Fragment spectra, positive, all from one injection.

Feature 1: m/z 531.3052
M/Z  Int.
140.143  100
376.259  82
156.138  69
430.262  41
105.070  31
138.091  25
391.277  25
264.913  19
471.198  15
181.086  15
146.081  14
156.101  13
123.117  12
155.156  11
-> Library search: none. Formula candidates: C29H43N2O7+ 0.12. Low-mass fragments fit 146.081 C6H12NO3+, 140.143 C9H18N+, 123.117 C9H15+, 105.070 C8H9+. Retention 588 s.

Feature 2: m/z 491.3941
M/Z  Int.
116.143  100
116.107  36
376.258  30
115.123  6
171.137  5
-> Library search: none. Formula candidates: C28H51N4O3+ 0.46. Low-mass fragments fit 116.143 C7H18N+, 115.123 C6H15N2+. Retention 533 s.

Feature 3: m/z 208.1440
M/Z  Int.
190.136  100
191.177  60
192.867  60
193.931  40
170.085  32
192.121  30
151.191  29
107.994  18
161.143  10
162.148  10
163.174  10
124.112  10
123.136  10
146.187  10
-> The ion is C11H18N3O+. This scan alone may not settle the call. Retention 533 s.

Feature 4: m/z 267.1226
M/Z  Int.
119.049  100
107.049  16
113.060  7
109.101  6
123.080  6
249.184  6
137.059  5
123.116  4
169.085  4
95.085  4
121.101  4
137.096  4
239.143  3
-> Ion C14H19O5+, likely [M+H]+ of C14H18O5; structure open. Estimated probability 0.79. Retention 622 s.
Annotated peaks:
- 107.049 C7H7O+
- 109.101 C8H13+
- 113.060 C6H9O2+
- 119.049 C8H7O+
- 123.080 C8H11O+
- 123.116 C9H15+
- 137.059 C8H9O2+
- 169.085 C9H13O3+ (loss of C5H6O2)

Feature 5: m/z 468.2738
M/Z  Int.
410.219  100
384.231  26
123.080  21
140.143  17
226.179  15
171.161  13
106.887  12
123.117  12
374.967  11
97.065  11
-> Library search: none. No formula scored well. Low-mass fragments fit 140.143 C9H18N+, 123.117 C9H15+, 97.065 C6H9O+. Retention 611 s.

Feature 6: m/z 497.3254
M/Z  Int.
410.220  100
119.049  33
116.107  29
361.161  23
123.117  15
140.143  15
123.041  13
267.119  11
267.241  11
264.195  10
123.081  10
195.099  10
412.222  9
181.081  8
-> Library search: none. No formula scored well. Low-mass fragments fit 140.143 C9H18N+, 123.117 C9H15+, 123.081 C8H11O+. Retention 583 s.

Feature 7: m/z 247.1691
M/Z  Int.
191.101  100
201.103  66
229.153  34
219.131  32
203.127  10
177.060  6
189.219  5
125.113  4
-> The ion is C16H23O2+. This scan alone may not settle the call. Some main peaks are unassigned, so the spectrum may be mixed. Retention 573 s.

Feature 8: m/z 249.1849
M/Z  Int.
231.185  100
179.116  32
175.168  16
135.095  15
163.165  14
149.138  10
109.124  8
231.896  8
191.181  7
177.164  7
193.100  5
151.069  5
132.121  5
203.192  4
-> The ion is C16H25O2+. This scan alone may not settle the call. Some main peaks are unassigned, so the spectrum may be mixed. Retention 635 s.

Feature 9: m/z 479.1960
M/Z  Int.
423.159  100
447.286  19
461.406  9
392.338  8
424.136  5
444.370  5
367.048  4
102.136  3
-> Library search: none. Formula candidates: C30H27N2O4+ 0.11. Retention 632 s.

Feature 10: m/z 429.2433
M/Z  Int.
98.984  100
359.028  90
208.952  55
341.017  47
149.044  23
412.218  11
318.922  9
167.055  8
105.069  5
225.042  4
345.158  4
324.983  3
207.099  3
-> Likely siloxane background ion. Estimated probability 0.95. Retention 594 s.

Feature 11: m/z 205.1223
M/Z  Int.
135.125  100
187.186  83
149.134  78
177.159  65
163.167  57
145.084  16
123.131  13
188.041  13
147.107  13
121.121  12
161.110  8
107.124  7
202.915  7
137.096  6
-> The ion is C13H17O2+. This scan alone may not settle the call. Some main peaks are unassigned, so the spectrum may be mixed. Retention 617 s.

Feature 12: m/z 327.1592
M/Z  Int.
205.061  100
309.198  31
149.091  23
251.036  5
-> The ion is C20H23O4+. This scan alone may not settle the call. Some main peaks are unassigned, so the spectrum may be mixed. Retention 629 s.

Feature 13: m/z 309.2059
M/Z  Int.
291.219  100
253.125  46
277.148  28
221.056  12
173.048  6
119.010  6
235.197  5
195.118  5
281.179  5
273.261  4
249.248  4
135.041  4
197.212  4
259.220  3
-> The ion is C18H29O4+. This scan alone may not settle the call. Some main peaks are unassigned, so the spectrum may be mixed. Retention 593 s.

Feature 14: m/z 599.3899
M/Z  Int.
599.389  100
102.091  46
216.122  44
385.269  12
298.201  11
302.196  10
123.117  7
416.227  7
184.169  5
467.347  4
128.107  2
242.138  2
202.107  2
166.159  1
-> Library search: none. Formula candidates: C31H55N2O9+ 0.11. Low-mass fragments fit 123.117 C9H15+. Retention 563 s.

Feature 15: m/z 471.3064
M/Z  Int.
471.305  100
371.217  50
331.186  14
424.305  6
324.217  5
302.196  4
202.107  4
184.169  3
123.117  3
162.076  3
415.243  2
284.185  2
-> Best ion formula, uncertain: C24H43N2O7+. Estimated probability 0.78. Retention 597 s.
Annotated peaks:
- 123.117 C9H15+
- 162.076 C6H12NO4+
- 184.169 C11H22NO+
- 202.107 C9H16NO4+
- 302.196 C15H28NO5+
- 324.217 C18H30NO4+
- 331.186 C15H27N2O6+
- 371.217 C18H31N2O6+
- 415.243 C20H35N2O7+ (loss of C4H8)
- 471.305 C24H43N2O7+ (precursor)

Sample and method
Organism: Homo sapiens
MS platform: LTQ Orbitrap Velos
Method: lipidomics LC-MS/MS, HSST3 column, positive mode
Treatment: mock infection (control)
Time: 36 h
Material: primary lung fibroblasts
Dataset: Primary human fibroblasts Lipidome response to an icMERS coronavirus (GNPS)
